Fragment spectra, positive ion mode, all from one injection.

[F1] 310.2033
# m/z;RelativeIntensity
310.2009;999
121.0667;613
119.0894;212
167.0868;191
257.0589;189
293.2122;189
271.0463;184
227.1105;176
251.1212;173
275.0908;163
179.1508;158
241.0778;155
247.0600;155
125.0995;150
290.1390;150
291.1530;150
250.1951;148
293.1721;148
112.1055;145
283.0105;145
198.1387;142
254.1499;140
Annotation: Best ion formula, uncertain: C17H28NO4+. A better scan would help confirm this. Some main peaks are unassigned, so the spectrum may be mixed. Observed at 3.0 min.

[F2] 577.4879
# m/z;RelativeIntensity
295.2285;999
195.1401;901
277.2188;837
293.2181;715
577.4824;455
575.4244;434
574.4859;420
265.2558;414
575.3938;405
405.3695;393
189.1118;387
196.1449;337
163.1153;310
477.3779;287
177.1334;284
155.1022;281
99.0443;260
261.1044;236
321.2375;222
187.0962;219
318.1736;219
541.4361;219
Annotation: Best ion formula, uncertain: C36H65O5+. A better scan would help confirm this. Observed at 8.6 min.

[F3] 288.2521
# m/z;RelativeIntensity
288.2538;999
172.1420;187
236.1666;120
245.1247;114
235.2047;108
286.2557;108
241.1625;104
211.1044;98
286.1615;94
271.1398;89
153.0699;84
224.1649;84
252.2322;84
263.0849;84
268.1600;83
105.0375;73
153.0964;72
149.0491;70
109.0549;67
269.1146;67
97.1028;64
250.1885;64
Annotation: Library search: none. No formula scored well. Losses from the precursor: 2 H2O to 252.2322. Small ions: 97.1028 C7H13+. Observed at 3.2 min.

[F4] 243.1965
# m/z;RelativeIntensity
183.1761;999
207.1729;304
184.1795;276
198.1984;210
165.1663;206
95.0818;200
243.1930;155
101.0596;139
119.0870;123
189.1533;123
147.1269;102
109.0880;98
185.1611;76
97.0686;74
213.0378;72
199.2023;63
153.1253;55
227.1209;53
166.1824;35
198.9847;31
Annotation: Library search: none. Ranked ion formulas (unconfirmed): C14H27O3+, score 0.32. Losses from the precursor: C2H4O2 to 183.1761. Observed at 4.6 min.

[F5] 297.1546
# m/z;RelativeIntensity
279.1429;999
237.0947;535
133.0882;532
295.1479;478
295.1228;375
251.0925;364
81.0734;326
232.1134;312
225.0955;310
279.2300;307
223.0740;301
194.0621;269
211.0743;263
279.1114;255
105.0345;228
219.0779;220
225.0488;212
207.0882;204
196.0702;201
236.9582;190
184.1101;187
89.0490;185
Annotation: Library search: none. No formula scored well. Losses from the precursor: H2O to 279.1429. Observed at 2.9 min.

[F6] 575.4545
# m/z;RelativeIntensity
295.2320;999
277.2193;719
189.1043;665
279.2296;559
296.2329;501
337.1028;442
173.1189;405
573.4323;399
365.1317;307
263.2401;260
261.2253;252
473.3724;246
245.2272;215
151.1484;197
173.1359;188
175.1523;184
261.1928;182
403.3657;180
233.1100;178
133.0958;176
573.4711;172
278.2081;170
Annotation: Best ion formula, uncertain: C36H61O5+. The selected precursor is its M+2 isotope peak. Observed at 8.1 min.

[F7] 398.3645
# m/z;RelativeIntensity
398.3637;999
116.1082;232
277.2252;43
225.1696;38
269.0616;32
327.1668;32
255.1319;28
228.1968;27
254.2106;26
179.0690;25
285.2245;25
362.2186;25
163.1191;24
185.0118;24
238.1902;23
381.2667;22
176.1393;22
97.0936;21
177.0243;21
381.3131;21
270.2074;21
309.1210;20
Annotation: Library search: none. Ranked ion formulas (unconfirmed): C24H48NO3+, score 0.27. Observed at 5.5 min.

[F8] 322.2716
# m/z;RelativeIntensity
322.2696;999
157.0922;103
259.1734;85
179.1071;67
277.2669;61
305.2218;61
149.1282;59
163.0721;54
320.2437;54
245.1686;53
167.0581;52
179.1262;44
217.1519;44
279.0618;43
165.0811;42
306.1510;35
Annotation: Best ion formula, uncertain: C18H37NNaO2+. This ion alone may not settle the call. Observed at 4.7 min.

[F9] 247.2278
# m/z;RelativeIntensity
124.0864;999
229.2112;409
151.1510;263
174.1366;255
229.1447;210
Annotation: Best ion formula, uncertain: C14H31O3+. This ion alone may not settle the call. Some main peaks are unassigned, so the spectrum may be mixed. Observed at 7.0 min.

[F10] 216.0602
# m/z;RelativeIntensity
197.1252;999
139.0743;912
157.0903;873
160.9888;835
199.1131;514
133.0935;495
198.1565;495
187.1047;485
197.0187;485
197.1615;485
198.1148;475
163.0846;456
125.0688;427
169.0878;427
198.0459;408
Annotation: Best ion formula, uncertain: C10H11NNaO3+. This ion alone may not settle the call. Observed at 2.3 min.

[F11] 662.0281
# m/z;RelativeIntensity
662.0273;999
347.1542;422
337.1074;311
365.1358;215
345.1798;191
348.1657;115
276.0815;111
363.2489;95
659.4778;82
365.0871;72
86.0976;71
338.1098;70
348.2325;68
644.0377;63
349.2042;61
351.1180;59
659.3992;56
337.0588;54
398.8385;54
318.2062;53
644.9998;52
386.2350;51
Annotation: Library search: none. No formula scored well. Losses from the precursor: NH3 to 644.9998. Small ions: 86.0976 C5H12N+. Observed at 5.9 min.

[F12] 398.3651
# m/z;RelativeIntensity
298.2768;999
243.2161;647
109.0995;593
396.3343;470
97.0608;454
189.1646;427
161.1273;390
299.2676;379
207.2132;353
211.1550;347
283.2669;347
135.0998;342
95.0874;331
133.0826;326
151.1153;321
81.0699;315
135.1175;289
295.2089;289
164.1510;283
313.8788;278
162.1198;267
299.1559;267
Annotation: Best ion formula, uncertain: C24H48NO3+. A better scan would help confirm this. Some main peaks are unassigned, so the spectrum may be mixed. Observed at 8.2 min.

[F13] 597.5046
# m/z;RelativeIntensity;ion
299.2587;999;C18H35O3+
300.2602;251;
415.2505;183;
579.4895;122;
133.0883;118;
281.2383;105;
315.2855;102;
177.1112;92;
271.2593;89;
263.2378;88;C18H31O+
221.1422;81;
253.2540;76;C17H33O+
89.0626;71;
297.2404;69;C18H33O3+
265.1560;52;
141.1306;52;
327.2064;50;
178.1156;46;
309.1998;44;
239.1471;43;C10H23O6+
325.2018;43;C18H29O5+
300.1897;42;
Annotation: Best ion formula, uncertain: C36H69O6+. A better scan would help confirm this. Confidence 0.87. Observed at 6.7 min.

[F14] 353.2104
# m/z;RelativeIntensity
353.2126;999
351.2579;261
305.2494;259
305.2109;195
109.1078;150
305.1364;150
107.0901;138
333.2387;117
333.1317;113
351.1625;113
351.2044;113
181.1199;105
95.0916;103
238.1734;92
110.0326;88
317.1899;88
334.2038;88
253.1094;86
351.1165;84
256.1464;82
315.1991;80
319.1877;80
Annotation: Best ion formula, uncertain: C21H30NaO3+. This ion alone may not settle the call. Observed at 5.9 min.

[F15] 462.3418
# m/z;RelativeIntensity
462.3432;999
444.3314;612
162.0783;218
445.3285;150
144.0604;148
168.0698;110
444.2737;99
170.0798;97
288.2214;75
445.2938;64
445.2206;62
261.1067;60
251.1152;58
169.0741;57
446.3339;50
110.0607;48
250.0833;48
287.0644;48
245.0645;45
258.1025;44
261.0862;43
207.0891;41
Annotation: Best ion formula, uncertain: C24H48NO7+. Observed at 4.4 min.

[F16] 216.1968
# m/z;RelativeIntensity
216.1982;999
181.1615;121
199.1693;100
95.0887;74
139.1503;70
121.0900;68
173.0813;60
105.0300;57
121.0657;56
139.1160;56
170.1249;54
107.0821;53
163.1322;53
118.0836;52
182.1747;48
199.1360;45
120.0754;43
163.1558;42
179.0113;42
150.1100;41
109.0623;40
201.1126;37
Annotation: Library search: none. No formula scored well. Losses from the precursor: NH3 to 199.1693, H2O + NH3 to 181.1615. Small ions: 163.1558 C6H19N4O+. Observed at 3.7 min.

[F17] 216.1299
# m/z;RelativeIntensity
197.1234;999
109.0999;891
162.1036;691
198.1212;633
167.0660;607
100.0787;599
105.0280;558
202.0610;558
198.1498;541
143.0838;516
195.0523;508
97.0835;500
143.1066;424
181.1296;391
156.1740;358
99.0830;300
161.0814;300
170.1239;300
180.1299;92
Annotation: Best ion formula, uncertain: C11H19O4+. The selected precursor is its M+1 isotope peak. Observed at 3.1 min.

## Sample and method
Sample origin: Homo sapiens
MS platform: maXis
Treatment: decomposition of donor body outdoors
Clinical group: deceased
Material: skin swab
Extract: 80% methanol
Method: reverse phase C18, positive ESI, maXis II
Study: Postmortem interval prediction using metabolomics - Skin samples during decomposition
